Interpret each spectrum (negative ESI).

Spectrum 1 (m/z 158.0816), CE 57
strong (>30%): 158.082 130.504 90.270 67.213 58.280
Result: Tentative composition C7H12NO3-. A better scan would help confirm this. Much of the strong signal is not assigned to this ion. Elutes at 190 s.

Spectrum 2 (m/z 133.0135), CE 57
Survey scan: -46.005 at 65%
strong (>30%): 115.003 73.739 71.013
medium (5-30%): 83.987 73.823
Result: The ion is C4H5O5-. Elutes at 190 s.
Annotated peaks: m/z 71.013 C3H3O2- (loss of CH2O3); m/z 115.003 C4H3O4- (loss of H2O)

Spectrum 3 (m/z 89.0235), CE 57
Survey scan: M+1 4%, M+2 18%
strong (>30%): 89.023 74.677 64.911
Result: Tentative composition C3H5O3-. Possibly formed in the source. Elutes at 190 s.

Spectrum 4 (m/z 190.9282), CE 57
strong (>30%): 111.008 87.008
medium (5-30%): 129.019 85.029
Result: Likely inorganic or metal-containing ion. A better scan would help confirm this. The spectrum may be mixed. Elutes at 191 s.

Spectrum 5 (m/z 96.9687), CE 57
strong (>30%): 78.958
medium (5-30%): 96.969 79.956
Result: Tentative composition CH2ClO3-. A better scan would help confirm this. Elutes at 191 s.
Annotated peaks: m/z 78.958 CClO2- (loss of H2O); m/z 96.969 CH2ClO3- (precursor)

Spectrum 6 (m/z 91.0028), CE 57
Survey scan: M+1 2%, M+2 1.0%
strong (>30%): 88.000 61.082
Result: Tentative composition C2H3O4-. Possibly formed in the source. Elutes at 192 s.

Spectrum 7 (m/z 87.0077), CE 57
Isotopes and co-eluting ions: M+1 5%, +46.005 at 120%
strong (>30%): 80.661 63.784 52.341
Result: Tentative composition C3H3O3-. Another ion of the same compound would help confirm this. Much of the strong signal is not assigned to this ion. Elutes at 193 s.

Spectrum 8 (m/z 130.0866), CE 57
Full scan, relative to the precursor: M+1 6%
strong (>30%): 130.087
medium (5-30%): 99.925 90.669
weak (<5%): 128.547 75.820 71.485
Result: Tentative composition C6H12NO2-. A better scan would help confirm this. Elutes at 193 s.

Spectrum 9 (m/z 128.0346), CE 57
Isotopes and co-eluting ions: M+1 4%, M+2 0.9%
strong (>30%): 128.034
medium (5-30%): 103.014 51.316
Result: The ion is C5H6NO3-. A better scan would help confirm this. Elutes at 193 s.

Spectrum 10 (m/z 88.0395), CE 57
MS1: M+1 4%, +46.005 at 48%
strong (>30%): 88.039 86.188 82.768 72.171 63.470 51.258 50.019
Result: Tentative composition C3H6NO2-. Possibly formed in the source. Much of the strong signal is not assigned to this ion. Elutes at 193 s.

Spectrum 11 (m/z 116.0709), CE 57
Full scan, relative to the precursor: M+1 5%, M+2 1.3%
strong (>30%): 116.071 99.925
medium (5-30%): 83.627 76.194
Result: The ion is C5H10NO2-. A better scan would help confirm this. Elutes at 193 s.

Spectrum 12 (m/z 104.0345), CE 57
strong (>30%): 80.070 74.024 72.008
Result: C3H6NO3-; most likely C3H7NO3 as [M-H]-. No structure assigned. Elutes at 193 s.
Annotated peaks: m/z 72.008 C2H2NO2- (loss of CH4O); m/z 74.024 C2H4NO2- (loss of CH2O)
Candidates for C3H7NO3 [M-H]-, with the chance of each: SERINE, NC(CO)C(=O)O, p=16%; 2,3-dihydroxypropanamide, NC(=O)C(O)CO, p=3%; other, p=81%

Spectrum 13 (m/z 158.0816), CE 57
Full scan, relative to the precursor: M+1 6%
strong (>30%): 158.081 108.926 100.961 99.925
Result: Tentative composition C7H12NO3-. A better scan would help confirm this. Much of the strong signal is not assigned to this ion. Elutes at 194 s.

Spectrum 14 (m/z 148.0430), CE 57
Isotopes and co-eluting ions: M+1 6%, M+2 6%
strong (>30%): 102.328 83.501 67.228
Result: Tentative composition C5H8NO4-. What was isolated is the M+2 isotope of that ion. Elutes at 196 s.

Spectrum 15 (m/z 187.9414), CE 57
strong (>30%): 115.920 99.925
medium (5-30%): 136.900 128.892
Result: Likely inorganic or metal-containing ion. Elutes at 197 s.

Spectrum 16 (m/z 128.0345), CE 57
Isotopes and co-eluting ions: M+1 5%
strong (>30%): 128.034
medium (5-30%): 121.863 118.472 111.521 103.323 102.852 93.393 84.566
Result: The ion is C5H6NO3-. A better scan would help confirm this. Elutes at 197 s.

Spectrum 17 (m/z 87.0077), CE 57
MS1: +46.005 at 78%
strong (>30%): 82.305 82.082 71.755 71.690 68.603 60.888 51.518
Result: Tentative composition C3H3O3-. Another ion of the same compound would help confirm this. Much of the strong signal is not assigned to this ion. Elutes at 197 s.

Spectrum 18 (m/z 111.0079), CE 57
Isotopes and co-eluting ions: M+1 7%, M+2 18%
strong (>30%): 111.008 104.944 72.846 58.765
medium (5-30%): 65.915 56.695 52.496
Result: The ion is C5H3O3-. A better scan would help confirm this. Much of the strong signal is not assigned to this ion. Elutes at 198 s.

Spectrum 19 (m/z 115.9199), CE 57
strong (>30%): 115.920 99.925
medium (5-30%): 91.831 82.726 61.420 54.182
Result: Likely inorganic or metal-containing ion. A better scan would help confirm this. The spectrum may be mixed. Elutes at 198 s.

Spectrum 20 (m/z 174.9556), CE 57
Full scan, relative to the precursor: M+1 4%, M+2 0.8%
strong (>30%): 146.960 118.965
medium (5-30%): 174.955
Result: Likely inorganic or metal-containing ion. A better scan would help confirm this. Elutes at 198 s.

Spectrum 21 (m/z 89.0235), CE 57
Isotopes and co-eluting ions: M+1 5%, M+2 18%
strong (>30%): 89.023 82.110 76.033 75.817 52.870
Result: Tentative composition C3H5O3-. Possibly formed in the source. Much of the strong signal is not assigned to this ion. Elutes at 199 s.

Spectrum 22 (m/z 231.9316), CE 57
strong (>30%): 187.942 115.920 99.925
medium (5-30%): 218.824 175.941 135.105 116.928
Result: Likely inorganic or metal-containing ion. Elutes at 200 s.

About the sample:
Acquired on: Thermo Q Exactive HF hybrid Orbitrap
Run type: medium control
Treatment: Chlorpheniraminemaleate
Dose: 20 µM
Material: bacterial growth medium
Medium: Brain Heart Infusion
Sample: chromatography: HILIC; ACQUITY UPLC BEH Amide (150 x 2.1mm,1.7um)
Title: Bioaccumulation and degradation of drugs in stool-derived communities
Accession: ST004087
